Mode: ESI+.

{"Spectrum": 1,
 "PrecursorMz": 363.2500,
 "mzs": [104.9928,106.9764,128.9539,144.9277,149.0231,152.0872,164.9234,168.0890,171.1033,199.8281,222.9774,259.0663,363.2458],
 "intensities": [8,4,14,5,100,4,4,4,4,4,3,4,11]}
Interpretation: Tentative composition C20H36NaO4+. tR 4.4 min.

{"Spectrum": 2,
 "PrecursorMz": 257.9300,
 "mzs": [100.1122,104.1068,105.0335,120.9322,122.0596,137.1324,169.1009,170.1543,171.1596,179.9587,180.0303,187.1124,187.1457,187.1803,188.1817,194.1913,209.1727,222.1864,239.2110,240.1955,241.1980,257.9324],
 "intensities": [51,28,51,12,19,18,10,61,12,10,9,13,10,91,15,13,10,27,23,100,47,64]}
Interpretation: No confident formula. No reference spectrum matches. tR 4.5 min.

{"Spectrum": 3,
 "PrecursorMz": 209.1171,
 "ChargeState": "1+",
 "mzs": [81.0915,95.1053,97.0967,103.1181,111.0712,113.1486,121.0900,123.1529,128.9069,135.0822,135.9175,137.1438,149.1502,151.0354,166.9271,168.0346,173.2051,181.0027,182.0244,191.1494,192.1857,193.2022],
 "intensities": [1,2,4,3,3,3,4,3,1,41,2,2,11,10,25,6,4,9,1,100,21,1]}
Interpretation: Composition C12H17O3+; not identified further. A better scan would help confirm this. Much of the strong signal is not assigned to this ion. tR 4.7 min.

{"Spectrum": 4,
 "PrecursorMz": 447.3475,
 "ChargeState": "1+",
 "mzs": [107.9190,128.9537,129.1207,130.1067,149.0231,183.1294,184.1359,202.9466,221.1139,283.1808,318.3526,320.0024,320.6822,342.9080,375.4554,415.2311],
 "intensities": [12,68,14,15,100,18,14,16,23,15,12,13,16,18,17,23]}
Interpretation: Tentative composition C28H47O4+. tR 4.7 min.

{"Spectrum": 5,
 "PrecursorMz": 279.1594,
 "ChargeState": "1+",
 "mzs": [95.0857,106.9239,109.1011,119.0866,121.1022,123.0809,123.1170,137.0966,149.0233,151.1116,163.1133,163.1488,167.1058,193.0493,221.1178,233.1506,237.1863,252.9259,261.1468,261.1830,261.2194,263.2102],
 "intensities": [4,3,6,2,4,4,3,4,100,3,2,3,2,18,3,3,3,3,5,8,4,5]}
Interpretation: Likely formula C16H22O4 ([M+H]+, ion C16H23O4+). (p = 1.00). tR 5.0 min.
Peak assignments: m/z 95.0857 C7H11+ | m/z 109.1011 C8H13+ | m/z 121.1022 C9H13+ | m/z 137.0966 C9H13O+ | m/z 149.0233 C8H5O3+ | m/z 193.0493 C10H9O4+ (loss of C6H14)
Possible structures for C16H22O4 [M+H]+ (probability): Dibutyl phthalate, CCCCOC(=O)c1ccccc1C(=O)OCCCC: 0.17 | Diisobutyl phthalate, CC(C)COC(=O)c1ccccc1C(=O)OCC(C)C: 0.09 | Octyl hydrogen phthalate, CCCCCCCCOC(=O)c1ccccc1C(=O)O: 0.06 | bis(prop-1-ynyl) decanedioate, CC#COC(=O)CCCCCCCCC(=O)OC#CC: 0.03 | none of these: 0.65

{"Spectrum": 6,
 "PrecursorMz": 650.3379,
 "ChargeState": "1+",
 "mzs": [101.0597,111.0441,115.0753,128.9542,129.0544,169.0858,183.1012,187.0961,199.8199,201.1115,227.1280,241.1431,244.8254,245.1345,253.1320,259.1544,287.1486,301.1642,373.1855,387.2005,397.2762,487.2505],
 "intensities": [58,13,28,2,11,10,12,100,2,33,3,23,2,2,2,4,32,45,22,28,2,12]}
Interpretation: Candidate ion formulas, none certain: C30H52NO14+ (89% of fragment height). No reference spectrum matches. tR 5.2 min.

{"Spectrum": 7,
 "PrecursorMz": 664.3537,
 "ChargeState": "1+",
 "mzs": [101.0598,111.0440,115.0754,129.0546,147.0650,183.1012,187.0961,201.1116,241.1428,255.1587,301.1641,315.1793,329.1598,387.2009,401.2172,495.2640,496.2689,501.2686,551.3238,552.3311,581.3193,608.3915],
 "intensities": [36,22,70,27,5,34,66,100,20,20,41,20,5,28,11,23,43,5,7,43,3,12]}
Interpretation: Candidate ion formulas, none certain: C31H54NO14+ (92% of fragment height). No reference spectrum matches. tR 5.6 min.

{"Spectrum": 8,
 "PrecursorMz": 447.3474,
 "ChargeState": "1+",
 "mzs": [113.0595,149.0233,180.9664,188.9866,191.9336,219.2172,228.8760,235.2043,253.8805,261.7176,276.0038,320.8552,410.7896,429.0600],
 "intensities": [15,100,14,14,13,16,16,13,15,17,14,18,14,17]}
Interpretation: Tentative composition C28H47O4+. tR 5.9 min.

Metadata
Sample origin: Mus musculus; MERS coronavirus
Instrument: LTQ Orbitrap Velos
Method: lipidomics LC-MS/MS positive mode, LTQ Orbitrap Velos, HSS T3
Time: day 7
Treatment: icMERS-CoV MA1 infection, 5x10^4 pfu
Strain: C57BL/6J-hDPP4
Material: lung
Dose: 5x10^4 pfu
Project: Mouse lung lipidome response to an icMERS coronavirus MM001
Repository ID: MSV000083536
